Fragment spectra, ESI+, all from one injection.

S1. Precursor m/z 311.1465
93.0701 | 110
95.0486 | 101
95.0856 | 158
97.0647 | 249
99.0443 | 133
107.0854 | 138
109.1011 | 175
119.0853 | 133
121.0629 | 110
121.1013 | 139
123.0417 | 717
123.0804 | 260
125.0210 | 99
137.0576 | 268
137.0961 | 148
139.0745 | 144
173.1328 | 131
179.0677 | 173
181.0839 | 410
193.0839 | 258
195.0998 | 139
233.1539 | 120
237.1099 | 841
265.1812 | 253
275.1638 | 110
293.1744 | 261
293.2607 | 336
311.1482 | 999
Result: Ion formula probably C14H24NaO6+. Confidence 0.81. Observed at 8.5 min.

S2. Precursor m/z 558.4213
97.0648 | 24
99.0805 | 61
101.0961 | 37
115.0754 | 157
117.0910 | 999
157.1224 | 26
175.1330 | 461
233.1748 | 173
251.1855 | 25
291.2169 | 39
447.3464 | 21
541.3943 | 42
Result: [M+NH4]+ of C27H56O10; best candidate, uncertain: PPG (9), CC(O)COC(C)COC(C)COC(C)COC(C)COC(C)COC(C)COC(C)COC(C)CO. Likely class: Organooxygen compounds. Confidence 0.67. Observed at 8.5 min.
Possible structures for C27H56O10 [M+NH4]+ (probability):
  PPG (9), CC(O)COC(C)COC(C)COC(C)COC(C)COC(C)COC(C)COC(C)COC(C)CO 67%
  other 33%

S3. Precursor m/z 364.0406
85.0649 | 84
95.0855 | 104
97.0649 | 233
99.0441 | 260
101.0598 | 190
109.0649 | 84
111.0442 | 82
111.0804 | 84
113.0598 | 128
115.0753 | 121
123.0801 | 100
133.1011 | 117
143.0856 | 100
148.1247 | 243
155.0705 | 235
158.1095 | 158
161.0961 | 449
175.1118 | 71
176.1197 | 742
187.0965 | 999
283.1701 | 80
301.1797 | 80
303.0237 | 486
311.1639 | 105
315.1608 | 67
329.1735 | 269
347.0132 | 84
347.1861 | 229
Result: Fragments with one fitting formula: 155.0705 C8H11O3+, 99.0441 C5H7O2+, 97.0649 C6H9O+. Observed at 8.5 min.

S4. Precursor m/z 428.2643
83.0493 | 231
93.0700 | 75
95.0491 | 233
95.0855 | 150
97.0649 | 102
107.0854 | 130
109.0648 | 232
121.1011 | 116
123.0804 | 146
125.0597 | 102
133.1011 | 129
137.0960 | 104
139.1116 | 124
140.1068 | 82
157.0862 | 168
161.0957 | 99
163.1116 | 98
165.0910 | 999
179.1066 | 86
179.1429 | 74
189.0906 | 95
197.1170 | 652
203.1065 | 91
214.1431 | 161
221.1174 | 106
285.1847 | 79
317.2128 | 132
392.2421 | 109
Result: Likely formula C22H37NO7 ([M+H]+, ion C22H38NO7+). Confidence 0.89. Observed at 8.5 min.

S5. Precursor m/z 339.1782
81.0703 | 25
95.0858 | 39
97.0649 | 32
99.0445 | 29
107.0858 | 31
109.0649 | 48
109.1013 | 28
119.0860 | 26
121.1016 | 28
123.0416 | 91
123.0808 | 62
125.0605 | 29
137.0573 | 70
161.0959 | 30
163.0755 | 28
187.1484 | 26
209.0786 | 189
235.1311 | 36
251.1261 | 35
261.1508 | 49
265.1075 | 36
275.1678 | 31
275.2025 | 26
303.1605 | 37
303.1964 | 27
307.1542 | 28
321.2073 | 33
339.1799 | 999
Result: Likely formula C16H28O6 ([M+Na]+, ion C16H28NaO6+). A better scan would help confirm this. Confidence 0.86. Observed at 8.5 min.

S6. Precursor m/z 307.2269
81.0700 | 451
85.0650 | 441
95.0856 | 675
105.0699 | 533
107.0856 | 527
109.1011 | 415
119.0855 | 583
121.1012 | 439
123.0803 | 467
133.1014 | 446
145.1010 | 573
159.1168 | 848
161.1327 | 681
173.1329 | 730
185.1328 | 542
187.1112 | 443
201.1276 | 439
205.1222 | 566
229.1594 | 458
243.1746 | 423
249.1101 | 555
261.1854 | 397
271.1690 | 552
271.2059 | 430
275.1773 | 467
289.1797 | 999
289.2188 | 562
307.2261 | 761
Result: Peaks explained: 173.1329 C13H17+, 161.1327 C12H17+, 159.1168 C12H15+, 95.0856 C7H11+. The ion is C19H31O3+. Confidence 1.00. Observed at 8.5 min.

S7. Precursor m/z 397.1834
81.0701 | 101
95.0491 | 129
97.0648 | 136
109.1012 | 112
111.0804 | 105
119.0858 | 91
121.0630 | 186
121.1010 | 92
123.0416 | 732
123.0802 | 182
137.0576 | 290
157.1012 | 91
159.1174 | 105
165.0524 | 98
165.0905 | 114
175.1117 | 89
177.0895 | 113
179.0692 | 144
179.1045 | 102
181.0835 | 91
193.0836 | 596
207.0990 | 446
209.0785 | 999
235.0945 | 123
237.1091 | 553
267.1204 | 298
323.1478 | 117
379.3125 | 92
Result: Likely formula C18H30O8 ([M+Na]+, ion C18H30NaO8+). Confidence 0.86. Observed at 8.5 min.

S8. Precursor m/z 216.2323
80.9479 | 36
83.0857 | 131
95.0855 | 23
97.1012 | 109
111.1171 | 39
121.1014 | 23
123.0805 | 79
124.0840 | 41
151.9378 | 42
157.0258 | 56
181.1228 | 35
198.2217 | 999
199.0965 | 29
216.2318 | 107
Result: A weak lead: SPB 13:0;O, C13H29NO, [M+H]+. Confidence 0.58. Observed at 8.6 min.

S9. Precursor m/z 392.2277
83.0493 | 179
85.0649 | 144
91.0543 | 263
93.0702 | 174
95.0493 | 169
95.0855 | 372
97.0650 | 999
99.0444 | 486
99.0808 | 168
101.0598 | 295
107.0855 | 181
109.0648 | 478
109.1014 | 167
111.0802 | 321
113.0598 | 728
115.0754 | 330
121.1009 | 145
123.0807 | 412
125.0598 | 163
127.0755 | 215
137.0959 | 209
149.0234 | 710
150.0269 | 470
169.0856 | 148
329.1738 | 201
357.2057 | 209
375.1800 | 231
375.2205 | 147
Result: Fragments: 113.0598 C6H9O2+, 97.0650 C6H9O+. Ion formula probably C18H34NO8+. Confidence 0.57. Observed at 8.6 min.

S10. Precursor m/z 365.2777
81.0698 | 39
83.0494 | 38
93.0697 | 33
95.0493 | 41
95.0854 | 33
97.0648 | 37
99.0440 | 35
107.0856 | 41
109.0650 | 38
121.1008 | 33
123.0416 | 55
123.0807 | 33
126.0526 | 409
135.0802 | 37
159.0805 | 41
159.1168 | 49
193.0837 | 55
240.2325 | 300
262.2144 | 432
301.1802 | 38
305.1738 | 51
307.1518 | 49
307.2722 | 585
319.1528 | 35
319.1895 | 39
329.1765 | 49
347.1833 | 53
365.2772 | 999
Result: Fragments: 307.2722 C17H36N2NaO+, 262.2144 C15H29NNaO+, 126.0526 C4H9NNaO2+. [M+Na]+ of C19H38N2O3; probably Lauramidopropyl betaine, CCCCCCCCCCCC(=O)NCCC[N+](C)(C)CC(=O)[O-] or a near isomer. Likely class: Carboxylic acids and derivatives. Confidence 0.87. Observed at 8.6 min.
Possible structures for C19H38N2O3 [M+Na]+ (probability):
  Lauramidopropyl betaine, CCCCCCCCCCCC(=O)NCCC[N+](C)(C)CC(=O)[O-] 87%
  other 13%

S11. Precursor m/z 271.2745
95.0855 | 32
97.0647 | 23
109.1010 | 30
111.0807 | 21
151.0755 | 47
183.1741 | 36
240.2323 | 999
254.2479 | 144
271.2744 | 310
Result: [M+H]+ of C16H34N2O; a weak lead is N-[3-(methylamino)propyl]dodecanamide, CCCCCCCCCCCC(=O)NCCCNC or something close to it. Confidence 0.66. Observed at 8.6 min.
Possible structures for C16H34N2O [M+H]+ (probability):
  N-[3-(methylamino)propyl]dodecanamide, CCCCCCCCCCCC(=O)NCCCNC 66%
  other 34%

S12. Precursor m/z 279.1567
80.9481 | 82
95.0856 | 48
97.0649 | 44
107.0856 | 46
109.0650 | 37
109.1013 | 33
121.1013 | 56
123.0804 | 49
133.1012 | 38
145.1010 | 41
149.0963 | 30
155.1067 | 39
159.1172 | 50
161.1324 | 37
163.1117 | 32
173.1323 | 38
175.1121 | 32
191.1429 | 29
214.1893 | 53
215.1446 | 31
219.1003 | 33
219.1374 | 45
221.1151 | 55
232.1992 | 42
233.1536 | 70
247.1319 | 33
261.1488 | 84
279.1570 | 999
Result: Ion formula probably C14H24NaO4+. A better scan would help confirm this. Confidence 0.72. Observed at 8.6 min.

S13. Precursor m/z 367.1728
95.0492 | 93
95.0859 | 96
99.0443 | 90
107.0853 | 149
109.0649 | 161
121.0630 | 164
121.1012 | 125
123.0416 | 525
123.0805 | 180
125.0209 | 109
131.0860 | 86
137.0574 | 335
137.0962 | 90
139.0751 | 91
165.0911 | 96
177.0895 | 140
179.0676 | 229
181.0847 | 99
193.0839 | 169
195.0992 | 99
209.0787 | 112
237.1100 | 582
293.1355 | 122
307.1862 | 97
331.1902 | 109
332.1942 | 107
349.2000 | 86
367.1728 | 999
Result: Ion formula probably C17H28NaO7+. Confidence 0.76. Observed at 8.6 min.

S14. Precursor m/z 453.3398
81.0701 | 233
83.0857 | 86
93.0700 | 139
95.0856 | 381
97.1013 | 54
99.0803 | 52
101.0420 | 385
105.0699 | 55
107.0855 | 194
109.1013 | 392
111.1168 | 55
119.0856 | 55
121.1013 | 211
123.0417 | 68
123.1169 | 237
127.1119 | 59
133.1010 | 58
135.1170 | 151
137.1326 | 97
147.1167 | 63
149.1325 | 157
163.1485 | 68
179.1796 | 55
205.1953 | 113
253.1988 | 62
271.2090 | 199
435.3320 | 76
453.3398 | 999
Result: Ranked ion formulas (unconfirmed): C27H49O3S+ (93% of fragment height). If C27H49O3S+: assigned ions: 123.1169 C9H15+, 121.1013 C9H13+, 109.1013 C8H13+, 101.0420 C5H9S+, 95.0856 C7H11+, 81.0701 C6H9+. Observed at 8.7 min.

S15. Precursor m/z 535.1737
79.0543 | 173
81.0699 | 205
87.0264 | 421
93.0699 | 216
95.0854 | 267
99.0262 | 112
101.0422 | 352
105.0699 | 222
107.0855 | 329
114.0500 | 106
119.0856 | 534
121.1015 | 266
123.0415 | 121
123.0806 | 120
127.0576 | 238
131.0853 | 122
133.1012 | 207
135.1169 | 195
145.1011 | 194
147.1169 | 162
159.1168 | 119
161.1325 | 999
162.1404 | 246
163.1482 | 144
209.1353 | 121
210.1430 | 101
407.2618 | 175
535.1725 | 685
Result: Ranked ion formulas (unconfirmed): C31H33Cl2N2S+ (100% of fragment height). Fragments with one fitting formula: 161.1325 C12H17+, 119.0856 C9H11+, 107.0855 C8H11+. Observed at 8.7 min.

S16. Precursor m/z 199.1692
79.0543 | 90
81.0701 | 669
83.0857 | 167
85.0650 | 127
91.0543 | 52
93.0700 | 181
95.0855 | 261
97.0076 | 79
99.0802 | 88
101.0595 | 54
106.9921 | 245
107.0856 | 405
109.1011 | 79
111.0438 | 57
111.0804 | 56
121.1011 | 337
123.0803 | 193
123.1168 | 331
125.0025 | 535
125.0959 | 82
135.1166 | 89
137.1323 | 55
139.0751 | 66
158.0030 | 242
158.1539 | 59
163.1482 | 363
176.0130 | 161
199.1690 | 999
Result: Likely formula C12H22O2 ([M+H]+, ion C12H23O2+). Confidence 0.80. Observed at 8.7 min.

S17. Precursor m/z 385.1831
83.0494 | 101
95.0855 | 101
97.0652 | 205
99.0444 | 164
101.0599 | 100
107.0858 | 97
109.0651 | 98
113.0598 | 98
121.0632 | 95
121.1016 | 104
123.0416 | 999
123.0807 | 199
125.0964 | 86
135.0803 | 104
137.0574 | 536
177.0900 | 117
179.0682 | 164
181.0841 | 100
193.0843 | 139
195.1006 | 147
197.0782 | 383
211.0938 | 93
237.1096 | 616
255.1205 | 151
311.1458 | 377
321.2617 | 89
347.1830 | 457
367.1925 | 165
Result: Ion formula probably C17H30NaO8+. Confidence 0.62. Observed at 8.7 min.

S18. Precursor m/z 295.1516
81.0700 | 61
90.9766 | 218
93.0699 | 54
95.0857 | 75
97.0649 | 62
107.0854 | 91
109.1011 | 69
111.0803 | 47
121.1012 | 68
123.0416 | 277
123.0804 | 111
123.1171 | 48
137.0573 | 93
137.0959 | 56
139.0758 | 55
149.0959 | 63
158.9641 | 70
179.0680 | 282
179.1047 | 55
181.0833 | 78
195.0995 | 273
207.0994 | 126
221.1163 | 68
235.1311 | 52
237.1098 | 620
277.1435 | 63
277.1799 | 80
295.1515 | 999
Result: Ion formula probably C14H24NaO5+. Confidence 0.58. Observed at 8.8 min.

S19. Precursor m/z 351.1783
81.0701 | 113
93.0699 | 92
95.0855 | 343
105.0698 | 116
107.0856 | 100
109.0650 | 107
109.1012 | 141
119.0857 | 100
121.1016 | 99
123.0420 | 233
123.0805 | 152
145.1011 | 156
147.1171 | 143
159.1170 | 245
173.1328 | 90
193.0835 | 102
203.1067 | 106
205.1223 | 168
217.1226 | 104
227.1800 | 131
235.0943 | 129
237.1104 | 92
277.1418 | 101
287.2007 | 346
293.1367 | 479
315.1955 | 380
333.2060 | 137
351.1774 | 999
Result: Likely formula C17H28O6 ([M+Na]+, ion C17H28NaO6+). A better scan would help confirm this. Confidence 0.82. Observed at 8.8 min.

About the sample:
Source given for the study: environmental samples
MS platform: Q Exactive
Preparation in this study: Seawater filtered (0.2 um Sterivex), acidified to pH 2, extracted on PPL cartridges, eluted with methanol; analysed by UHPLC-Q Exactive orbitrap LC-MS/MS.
Time: initial
Material: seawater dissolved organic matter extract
Setting: dark incubation experiment
Extract: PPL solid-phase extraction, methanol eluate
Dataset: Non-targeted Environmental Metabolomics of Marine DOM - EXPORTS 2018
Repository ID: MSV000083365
